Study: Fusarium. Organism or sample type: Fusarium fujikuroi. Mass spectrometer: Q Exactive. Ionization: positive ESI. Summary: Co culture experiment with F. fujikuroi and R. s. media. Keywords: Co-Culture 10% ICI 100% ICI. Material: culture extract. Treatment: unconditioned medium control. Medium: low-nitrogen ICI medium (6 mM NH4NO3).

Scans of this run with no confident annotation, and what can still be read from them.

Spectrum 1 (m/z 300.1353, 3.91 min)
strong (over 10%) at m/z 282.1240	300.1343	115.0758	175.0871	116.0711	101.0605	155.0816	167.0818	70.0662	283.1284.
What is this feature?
Fragments with one fitting formula: 116.0711 C5H10NO2+, 101.0605 C5H9O2+, 70.0662 C4H8N+. Often a marker: 70.0662 (proline immonium); isomers are possible. Formula candidates: C16H18N3O3+, score 0.47.

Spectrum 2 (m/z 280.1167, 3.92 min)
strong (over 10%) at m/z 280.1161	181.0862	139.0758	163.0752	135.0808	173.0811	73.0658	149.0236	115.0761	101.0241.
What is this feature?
Fragments with one fitting formula: 115.0761 C6H11O2+, 101.0241 C4H5O3+, 73.0658 C4H9O+. Formula candidates: C14H18NO5+, score 0.32.

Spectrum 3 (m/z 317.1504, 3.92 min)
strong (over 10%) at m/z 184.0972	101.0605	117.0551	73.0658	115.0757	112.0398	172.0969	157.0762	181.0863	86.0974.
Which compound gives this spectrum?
Fragments with one fitting formula: 157.0762 C10H9N2+, 117.0551 C5H9O3+, 112.0398 C5H6NO2+, 101.0605 C5H9O2+, 86.0974 C5H12N+, 73.0658 C4H9O+. Often a marker: 86.0974 (leucine or isoleucine immonium); isomers are possible. Formula candidates: C17H21N2O4+, score 0.25.

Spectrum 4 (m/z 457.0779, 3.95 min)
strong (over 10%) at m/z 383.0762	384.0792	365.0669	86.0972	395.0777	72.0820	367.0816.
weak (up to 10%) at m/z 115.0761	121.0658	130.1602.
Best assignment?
Fragments with one fitting formula: 130.1602 C8H20N+, 121.0658 C8H9O+, 115.0761 C6H11O2+, 86.0972 C5H12N+, 72.0820 C4H10N+.

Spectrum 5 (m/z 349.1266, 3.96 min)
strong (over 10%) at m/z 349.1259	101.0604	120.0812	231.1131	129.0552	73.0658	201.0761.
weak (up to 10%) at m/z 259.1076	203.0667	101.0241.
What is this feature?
Fragments with one fitting formula: 120.0812 C8H10N+, 101.0604 C5H9O2+, 101.0241 C4H5O3+, 73.0658 C4H9O+. Often a marker: 120.0812 (phenylalanine immonium); isomers are possible.

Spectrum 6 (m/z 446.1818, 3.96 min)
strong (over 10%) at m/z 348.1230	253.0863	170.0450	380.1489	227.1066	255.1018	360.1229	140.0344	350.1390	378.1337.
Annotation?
Reads as calcium adduct ion (CaC17H32N3O8+).

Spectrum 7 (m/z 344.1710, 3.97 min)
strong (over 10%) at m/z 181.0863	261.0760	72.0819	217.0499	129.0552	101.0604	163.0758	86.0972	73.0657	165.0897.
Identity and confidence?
Fragments with one fitting formula: 129.0552 C6H9O3+, 101.0604 C5H9O2+, 86.0972 C5H12N+, 73.0657 C4H9O+, 72.0819 C4H10N+. Often a marker: 86.0972 (leucine or isoleucine immonium); isomers are possible.

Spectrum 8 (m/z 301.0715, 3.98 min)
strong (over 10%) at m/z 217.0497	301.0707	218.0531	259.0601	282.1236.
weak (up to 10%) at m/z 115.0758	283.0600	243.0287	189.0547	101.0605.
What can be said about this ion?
Ion formula probably C16H13O6+.
Peaks: 217.0497 C12H9O4+ (C4H4O2 lost); 259.0601 C14H11O5+ (C2H2O lost); 283.0600 C16H11O5+ (H2O lost); 301.0707 precursor
